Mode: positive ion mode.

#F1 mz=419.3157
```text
43.055 ... 11 <C3H7+>
45.046 ... 13
57.070 ... 59 <C4H9+>
58.074 ... 3
59.060 ... 7
71.086 ... 100 <C5H11+>
85.101 ... 62 <C6H13+>
86.102 ... 10
95.048 ... 6 <C6H7O+>
127.145 ... 4
149.022 ... 71
150.025 ... 12
179.141 ... 6
236.160 ... 4
262.153 ... 4
```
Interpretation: Tentatively Diisononyl phthalate, CC(C)CCCCCCOC(=O)c1ccccc1C(=O)OCCCCCCC(C)C or a related isomer (C26H42O4, [M+H]+). A better scan would help confirm this. Observed at 6297 s.
Candidates for C26H42O4 [M+H]+, with the chance of each: Diisononyl phthalate, CC(C)CCCCCCOC(=O)c1ccccc1C(=O)OCCCCCCC(C)C: 64%; Bis(3,5,5-trimethylhexyl) phthalate, CC(CCOC(=O)c1ccccc1C(=O)OCCC(C)CC(C)(C)C)CC(C)(C)C: 7%; other: 29%

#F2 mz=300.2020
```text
45.034 ... 100 <C2H5O+>
84.087 ... 3
89.060 ... 62 <C4H9O2+ (*CCOCCO)>
110.106 ... 7
133.087 ... 28
151.097 ... 4
162.112 ... 5 <C7H16NO3+>
177.109 ... 9
206.049 ... 4
210.185 ... 14
211.188 ... 5
240.114 ... 7
283.173 ... 6 <C12H27O7+ (NH3 lost)>
283.210 ... 3
283.279 ... 6
```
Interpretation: [M+NH4]+ of C12H26O7, probably Hexaethylene glycol, OCCOCCOCCOCCOCCOCCO. Observed at 6306 s.
Candidates for C12H26O7 [M+NH4]+, with the chance of each: Hexaethylene glycol, OCCOCCOCCOCCOCCOCCO: 89%; other: 11%

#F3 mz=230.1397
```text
42.034 ... 20 <C2H4N+>
44.051 ... 4
57.070 ... 8 <C4H9+>
59.049 ... 5
62.061 ... 3
72.079 ... 4
82.064 ... 9 <C5H8N+>
102.094 ... 3
104.046 ... 2
107.059 ... 12
109.046 ... 3
121.030 ... 2
124.087 ... 25 <C6H10N3+>
134.096 ... 1 <C9H12N+ (C3H4N4 lost)>
148.088 ... 5 <C8H10N3+ (C4H6N2 lost)>
149.083 ... 8 <C7H9N4+ (C5H7N lost)>
184.204 ... 1
213.113 ... 2 <C12H13N4+ (NH3 lost)>
230.139 ... 100 <precursor>
```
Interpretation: Best ion formula, uncertain: C12H16N5+. Class: Diazines. Observed at 6307 s.

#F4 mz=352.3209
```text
43.054 ... 8 <C3H7+>
45.045 ... 31
55.020 ... 10
57.071 ... 15
59.048 ... 18
67.055 ... 32
69.070 ... 93 <C5H9+>
71.086 ... 72 <C5H11+>
81.070 ... 41 <C6H9+>
83.085 ... 41 <C6H11+>
91.066 ... 23
93.070 ... 17 <C7H9+>
95.086 ... 89 <C7H11+>
101.059 ... 9 <C5H9O2+>
109.101 ... 100 <C8H13+>
111.082 ... 22
111.114 ... 8
121.099 ... 21
123.116 ... 65 <C9H15+>
133.101 ... 29 <C10H13+>
137.132 ... 21 <C10H17+>
139.075 ... 11 <C8H11O2+>
142.155 ... 8
151.114 ... 11
151.147 ... 28 <C11H19+>
157.082 ... 22
165.165 ... 23
168.135 ... 26
171.113 ... 13
178.128 ... 19
193.187 ... 7
195.175 ... 22 <C13H23O+>
207.092 ... 10
237.180 ... 12
335.292 ... 25
352.319 ... 11 <precursor>
```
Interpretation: Best ion formula, uncertain: C22H42NO2+. Observed at 6316 s.

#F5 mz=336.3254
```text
43.016 ... 19
45.044 ... 30
67.055 ... 35 <C5H7+>
69.069 ... 32 <C5H9+>
71.085 ... 49 <C5H11+>
81.072 ... 43
83.084 ... 48 <C6H11+>
85.102 ... 100 <C6H13+>
86.059 ... 19 <C4H8NO+>
89.060 ... 19
95.085 ... 47 <C7H11+>
97.064 ... 17 <C6H9O+>
97.101 ... 58 <C7H13+>
99.079 ... 29 <C6H11O+>
100.076 ... 19 <C5H10NO+>
101.059 ... 35
105.067 ... 30
106.071 ... 28
107.068 ... 30
110.103 ... 34
111.079 ... 32 <C7H11O+>
123.079 ... 16
123.116 ... 17 <C9H15+>
125.096 ... 37 <C8H13O+>
128.107 ... 21 <C7H14NO+>
134.105 ... 29
137.094 ... 20
145.102 ... 22 <C11H13+>
148.087 ... 23
151.144 ... 17
156.117 ... 16
161.130 ... 27
189.162 ... 26
236.201 ... 21 <C15H26NO+>
245.228 ... 26
301.286 ... 41
```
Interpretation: Best ion formula, uncertain: C22H42NO+. Observed at 6318 s.

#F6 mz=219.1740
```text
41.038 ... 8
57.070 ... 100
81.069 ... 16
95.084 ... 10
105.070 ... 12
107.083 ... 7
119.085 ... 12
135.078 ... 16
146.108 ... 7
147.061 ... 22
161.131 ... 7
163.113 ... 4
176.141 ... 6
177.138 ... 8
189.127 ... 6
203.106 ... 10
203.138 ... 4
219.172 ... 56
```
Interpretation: Low-mass fragments fit 119.085 C9H11+, 105.070 C8H9+, 81.069 C6H9+, 57.070 C4H9+, 41.038 C3H5+. Tentative formulas, best first: C15H23O+, score 0.43. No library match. Observed at 6320 s.

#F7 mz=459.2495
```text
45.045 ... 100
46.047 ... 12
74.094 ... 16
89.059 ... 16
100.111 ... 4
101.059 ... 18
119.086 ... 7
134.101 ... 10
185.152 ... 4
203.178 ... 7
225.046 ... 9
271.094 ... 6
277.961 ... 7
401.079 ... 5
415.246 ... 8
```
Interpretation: Low-mass fragments fit 119.086 C9H11+, 89.059 C4H9O2+. No confident formula. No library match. Observed at 6322 s.

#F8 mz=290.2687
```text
42.034 ... 7 <C2H4N+>
43.055 ... 7 <C3H7+>
44.049 ... 14 <C2H6N+>
56.049 ... 13 <C3H6N+>
57.070 ... 19 <C4H9+>
58.066 ... 17 <C3H8N+>
71.084 ... 3
72.082 ... 5
74.060 ... 13 <C3H8NO+>
86.060 ... 4 <C4H8NO+>
87.043 ... 4 <C4H7O2+>
88.075 ... 17 <C4H10NO+>
100.111 ... 11 <C6H14N+>
122.081 ... 5 <C4H12NO3+>
125.988 ... 3
177.107 ... 3
219.179 ... 4
228.231 ... 5 <C14H30NO+ (C2H6O2 lost)>
242.247 ... 69 <C15H32NO+ (CH4O2 lost)>
242.756 ... 2
243.250 ... 8
245.046 ... 3
290.270 ... 100 <precursor>
```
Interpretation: Tentatively N,N-bis(2-hydroxyethyl)dodecan-1-amine oxide, CCCCCCCCCCCC[N+]([O-])(CCO)CCO or a related isomer (C16H35NO3, [M+H]+). Class: Organonitrogen compounds. Observed at 6325 s.
Candidates for C16H35NO3 [M+H]+, with the chance of each: N,N-bis(2-hydroxyethyl)dodecan-1-amine oxide, CCCCCCCCCCCC[N+]([O-])(CCO)CCO: 29%; other: 71%

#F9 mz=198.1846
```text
41.040 ... 27
55.019 ... 8 <C3H3O+>
55.054 ... 100 <C4H7+>
57.032 ... 4
69.070 ... 38 <C5H9+>
70.071 ... 24
77.037 ... 8
81.070 ... 19 <C6H9+>
83.084 ... 12
87.033 ... 6
93.070 ... 17 <C7H9+>
97.099 ... 4
100.074 ... 12
160.059 ... 12
180.076 ... 17
181.157 ... 14
```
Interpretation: Composition C12H24NO+; not identified further. A better scan would help confirm this. Observed at 6326 s.

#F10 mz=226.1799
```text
43.055 ... 75 <C3H7+>
55.055 ... 88 <C4H7+>
57.069 ... 26 <C4H9+>
58.066 ... 25
67.055 ... 60 <C5H7+>
69.070 ... 57 <C5H9+>
71.043 ... 22
73.028 ... 24 <C3H5O2+>
79.055 ... 69 <C6H7+>
81.070 ... 60 <C6H9+>
85.065 ... 44 <C5H9O+>
85.101 ... 41 <C6H13+>
86.058 ... 22
87.079 ... 15
91.051 ... 13
95.086 ... 62 <C7H11+>
97.065 ... 29 <C6H9O+>
97.100 ... 100 <C7H13+>
100.076 ... 15 <C5H10NO+>
105.067 ... 21
107.085 ... 74 <C8H11+>
109.066 ... 36
109.101 ... 16 <C8H13+>
114.090 ... 15
121.100 ... 23 <C9H13+>
123.118 ... 13
125.097 ... 67 <C8H13O+>
128.107 ... 12 <C7H14NO+ (C6H10O lost)>
128.141 ... 27
131.081 ... 34
133.099 ... 22
145.068 ... 29
147.111 ... 20
173.132 ... 25 <C13H17+ (2 H2O + NH3 lost)>
181.087 ... 13
206.018 ... 13
```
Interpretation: Best ion formula, uncertain: C13H24NO2+. Observed at 6328 s.

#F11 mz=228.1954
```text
43.054 ... 5 <C3H7+>
55.055 ... 35 <C4H7+>
56.059 ... 8
57.034 ... 10 <C3H5O+>
57.069 ... 13 <C4H9+>
67.055 ... 79 <C5H7+>
69.069 ... 8 <C5H9+>
71.048 ... 9
73.065 ... 11 <C4H9O+>
79.053 ... 8 <C6H7+>
81.068 ... 30
83.085 ... 100 <C6H11+>
88.076 ... 10 <C4H10NO+>
94.071 ... 10
95.086 ... 95 <C7H11+>
97.100 ... 6 <C7H13+>
107.085 ... 11 <C8H11+>
109.101 ... 66 <C8H13+>
111.082 ... 19
125.092 ... 17
133.100 ... 22 <C10H13+ (C3H13NO2 lost)>
134.102 ... 19
137.097 ... 9
142.081 ... 5
155.103 ... 15
162.128 ... 11 <C11H16N+ (C2H10O2 lost)>
175.146 ... 8
193.155 ... 6
```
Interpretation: Likely formula C13H25NO2 ([M+H]+, ion C13H26NO2+). Class: Fatty Acyls. Observed at 6329 s.

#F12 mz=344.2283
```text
45.034 ... 40 <C2H5O+>
58.065 ... 7
73.030 ... 5
73.062 ... 7
89.059 ... 100 <C4H9O2+>
99.046 ... 14
100.113 ... 22
106.081 ... 5
123.081 ... 8 <C8H11O+>
133.085 ... 49 <C6H13O3+>
157.103 ... 13
163.146 ... 8
177.113 ... 4
183.061 ... 7
195.120 ... 5
213.051 ... 6
214.108 ... 6
238.176 ... 6
255.204 ... 5
272.292 ... 10
283.176 ... 6 <C12H27O7+ (C2H7NO lost)>
283.257 ... 6
294.035 ... 13
299.169 ... 9 <C12H27O8+ (C2H7N lost)>
327.106 ... 9
327.197 ... 5
```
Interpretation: [M+NH4]+ of C14H30O8; best candidate, uncertain: heptaethylene glycol, OCCOCCOCCOCCOCCOCCOCCO. Class: Organooxygen compounds. Observed at 6339 s.
Candidates for C14H30O8 [M+NH4]+, with the chance of each: heptaethylene glycol, OCCOCCOCCOCCOCCOCCOCCO: 58%; other: 42%

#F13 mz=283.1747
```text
43.017 ... 7 <C2H3O+>
45.034 ... 100 <C2H5O+>
73.037 ... 4
83.046 ... 6
83.084 ... 5
89.060 ... 40 <C4H9O2+ (*CCOCCO)>
97.066 ... 8 <C6H9O+>
133.084 ... 4
177.089 ... 10
263.021 ... 6
267.017 ... 6
```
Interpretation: [M+H]+ of C12H26O7, probably Hexaethylene glycol, OCCOCCOCCOCCOCCOCCO. Class: Organooxygen compounds. A better scan would help confirm this. Observed at 6343 s.
Candidates for C12H26O7 [M+H]+, with the chance of each: Hexaethylene glycol, OCCOCCOCCOCCOCCOCCO: 73%; other: 27%

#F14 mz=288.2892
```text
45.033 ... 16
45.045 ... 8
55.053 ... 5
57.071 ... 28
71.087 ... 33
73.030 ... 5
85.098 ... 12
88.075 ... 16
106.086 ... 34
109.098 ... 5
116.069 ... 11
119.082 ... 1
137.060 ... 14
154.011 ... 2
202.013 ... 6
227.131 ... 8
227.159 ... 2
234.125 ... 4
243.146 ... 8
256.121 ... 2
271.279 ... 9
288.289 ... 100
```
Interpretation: Composition C17H38NO2+; not identified further. Observed at 6345 s.

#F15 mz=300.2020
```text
45.034 ... 100 <C2H5O+>
45.058 ... 3
72.042 ... 4
79.053 ... 8 <C6H7+>
89.059 ... 84 <C4H9O2+ (*CCOCCO)>
95.086 ... 9 <C7H11+>
133.084 ... 22
210.181 ... 4
211.188 ... 5
220.169 ... 7
225.087 ... 5
241.107 ... 3
266.063 ... 4
```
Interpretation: [M+NH4]+ of C12H26O7, probably Hexaethylene glycol, OCCOCCOCCOCCOCCOCCO. Observed at 6345 s.
Candidates for C12H26O7 [M+NH4]+, with the chance of each: Hexaethylene glycol, OCCOCCOCCOCCOCCOCCO: 89%; other: 11%

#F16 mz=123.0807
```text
41.038 ... 6 <C3H5+ (C5H6O lost)>
43.019 ... 25 <C2H3O+ (C6H8 lost)>
53.037 ... 13
53.059 ... 1
55.055 ... 36 <C4H7+ (C4H4O lost)>
57.033 ... 19 <C3H5O+ (C5H6 lost)>
67.053 ... 26 <C5H7+ (C3H4O lost)>
68.049 ... 12
81.069 ... 16 <C6H9+ (C2H2O lost)>
83.060 ... 6
91.054 ... 12 <C7H7+ (CH4O lost)>
93.069 ... 27 <C7H9+ (CH2O lost)>
95.045 ... 7
95.059 ... 16
123.079 ... 100 <precursor>
```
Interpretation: Likely formula C8H10O ([M+H]+, ion C8H11O+). Observed at 6349 s.
Candidates for C8H10O [M+H]+, with the chance of each: 5-methylbicyclo[3.2.0]hept-6-en-2-one, CC12C=CC1C(=O)CC2: 23%; 7-methylbicyclo[3.2.0]hept-4-en-6-one, CC1C(=O)C2=CCCC21: 11%; 1,2,3,5-tetrahydropentalen-2-ol, OC1CC2=CCC=C2C1: 10%; spiro[bicyclo[2.2.1]hept-2-ene-7,2'-oxirane], C1=CC2CCC1C21CO1: 7%; other: 49%

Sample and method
Species: Homo sapiens
Acquired on: 6545 Q-TOF LC/MS
Sample: dose: 8 uL injection
Title: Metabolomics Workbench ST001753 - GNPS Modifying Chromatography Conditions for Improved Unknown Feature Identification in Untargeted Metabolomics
